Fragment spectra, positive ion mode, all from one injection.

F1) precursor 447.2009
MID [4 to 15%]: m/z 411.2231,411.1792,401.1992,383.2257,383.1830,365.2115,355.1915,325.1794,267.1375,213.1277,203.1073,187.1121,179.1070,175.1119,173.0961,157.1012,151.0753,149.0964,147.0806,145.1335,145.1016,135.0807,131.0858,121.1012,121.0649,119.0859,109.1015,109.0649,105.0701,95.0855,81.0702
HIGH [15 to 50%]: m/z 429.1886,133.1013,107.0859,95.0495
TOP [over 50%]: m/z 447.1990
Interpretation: Low-mass fragments fit 135.0807 C9H11O+, 131.0858 C10H11+, 119.0859 C9H11+, 109.1015 C8H13+, 109.0649 C7H9O+, 107.0859 C8H11+, 95.0495 C6H7O+, 81.0702 C6H9+. Retention 6.8 min.

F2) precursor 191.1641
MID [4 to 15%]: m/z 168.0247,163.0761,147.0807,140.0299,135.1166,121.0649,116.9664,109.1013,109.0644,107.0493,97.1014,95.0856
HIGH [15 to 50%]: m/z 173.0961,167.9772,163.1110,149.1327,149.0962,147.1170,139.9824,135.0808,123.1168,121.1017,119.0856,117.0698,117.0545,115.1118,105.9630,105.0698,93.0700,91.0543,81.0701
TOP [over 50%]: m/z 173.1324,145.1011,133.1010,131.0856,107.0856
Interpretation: Low-mass fragments fit 115.1118 C7H15O+. Retention 6.9 min.

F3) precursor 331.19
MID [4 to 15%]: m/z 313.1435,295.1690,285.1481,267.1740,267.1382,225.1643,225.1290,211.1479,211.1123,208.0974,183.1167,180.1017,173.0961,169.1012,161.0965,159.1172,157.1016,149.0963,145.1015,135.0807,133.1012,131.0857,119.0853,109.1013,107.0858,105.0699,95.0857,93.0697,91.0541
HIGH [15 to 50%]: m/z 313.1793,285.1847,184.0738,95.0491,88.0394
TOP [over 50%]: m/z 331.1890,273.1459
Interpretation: Low-mass fragments fit 159.1172 C12H15+, 119.0853 C9H11+, 107.0858 C8H11+, 105.0699 C8H9+, 95.0491 C6H7O+, 93.0697 C7H9+, 91.0541 C7H7+, 88.0394 C3H6NO2+. Retention 6.9 min.

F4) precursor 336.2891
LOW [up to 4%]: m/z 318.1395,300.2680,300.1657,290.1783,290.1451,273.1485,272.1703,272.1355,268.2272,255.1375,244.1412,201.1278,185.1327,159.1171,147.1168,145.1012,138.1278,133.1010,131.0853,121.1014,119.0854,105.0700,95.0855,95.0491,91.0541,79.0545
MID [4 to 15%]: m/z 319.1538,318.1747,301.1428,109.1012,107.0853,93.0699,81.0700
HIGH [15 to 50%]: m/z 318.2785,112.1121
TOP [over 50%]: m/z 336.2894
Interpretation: Low-mass fragments fit 119.0854 C9H11+, 112.1121 C7H14N+, 109.1012 C8H13+, 107.0853 C8H11+, 105.0700 C8H9+, 95.0855 C7H11+, 93.0699 C7H9+, 81.0700 C6H9+. Retention 6.9 min.

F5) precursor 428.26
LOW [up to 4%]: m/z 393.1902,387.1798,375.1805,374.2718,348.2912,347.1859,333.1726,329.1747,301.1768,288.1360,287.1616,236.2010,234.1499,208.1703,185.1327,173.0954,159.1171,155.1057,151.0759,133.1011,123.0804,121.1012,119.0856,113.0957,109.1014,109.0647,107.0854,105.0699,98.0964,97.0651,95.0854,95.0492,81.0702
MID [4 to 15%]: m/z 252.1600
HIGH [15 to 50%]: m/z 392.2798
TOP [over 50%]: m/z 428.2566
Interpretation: Low-mass fragments fit 121.1012 C9H13+, 119.0856 C9H11+, 109.1014 C8H13+, 109.0647 C7H9O+, 98.0964 C6H12N+, 97.0651 C6H9O+, 95.0854 C7H11+, 95.0492 C6H7O+. Retention 6.9 min.

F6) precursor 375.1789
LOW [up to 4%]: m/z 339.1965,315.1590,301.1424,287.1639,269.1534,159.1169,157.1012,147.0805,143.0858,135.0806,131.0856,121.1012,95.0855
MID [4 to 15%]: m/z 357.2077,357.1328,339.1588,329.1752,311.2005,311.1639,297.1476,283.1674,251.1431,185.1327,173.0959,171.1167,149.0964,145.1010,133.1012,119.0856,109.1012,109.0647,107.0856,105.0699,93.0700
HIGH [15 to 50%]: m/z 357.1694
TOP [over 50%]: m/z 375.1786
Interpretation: Low-mass fragments fit 171.1167 C13H15+, 149.0964 C10H13O+, 119.0856 C9H11+, 109.1012 C8H13+, 109.0647 C7H9O+, 107.0856 C8H11+, 105.0699 C8H9+, 93.0700 C7H9+. Retention 6.9 min.

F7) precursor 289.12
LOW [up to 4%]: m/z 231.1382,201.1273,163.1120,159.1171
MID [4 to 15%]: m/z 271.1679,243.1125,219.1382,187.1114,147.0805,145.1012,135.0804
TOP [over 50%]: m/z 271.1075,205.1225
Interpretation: Low-mass fragments fit 135.0804 C9H11O+. Retention 6.9 min.

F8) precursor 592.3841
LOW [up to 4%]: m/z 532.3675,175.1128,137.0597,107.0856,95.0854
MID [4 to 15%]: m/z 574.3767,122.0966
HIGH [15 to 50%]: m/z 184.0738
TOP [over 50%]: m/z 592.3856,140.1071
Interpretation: Low-mass fragments fit 140.1071 C8H14NO+, 122.0966 C8H12N+. Retention 7.0 min.

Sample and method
Source given for the study: environmental samples
Acquired on: Q Exactive
This injection: latitude and longitude as deposited: 34.85 N, 121.41 W; material: seawater dissolved organic matter; method: C18 reverse phase, positive ESI, Q Exactive; extract: PPL solid-phase extraction, methanol elution
Title: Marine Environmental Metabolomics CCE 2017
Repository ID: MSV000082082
